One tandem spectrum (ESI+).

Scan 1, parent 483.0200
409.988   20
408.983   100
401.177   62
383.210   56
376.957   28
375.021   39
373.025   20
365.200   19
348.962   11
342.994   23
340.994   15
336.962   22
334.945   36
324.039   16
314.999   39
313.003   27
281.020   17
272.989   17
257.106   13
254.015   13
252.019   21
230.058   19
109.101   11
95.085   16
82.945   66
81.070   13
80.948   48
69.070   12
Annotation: Losses from the precursor: C6H10O4 to 336.962. Fragments with one fitting formula: 109.101 C8H13+, 95.085 C7H11+, 81.070 C6H9+, 69.070 C5H9+. No confident formula. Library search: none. Elutes at 4.6 min.

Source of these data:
Source given for the study: environmental samples
MS platform: Q Exactive
Preparation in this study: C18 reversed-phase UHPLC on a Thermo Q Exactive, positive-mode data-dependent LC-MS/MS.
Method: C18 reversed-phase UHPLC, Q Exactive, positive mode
Study: EMP 500 Metabolomics
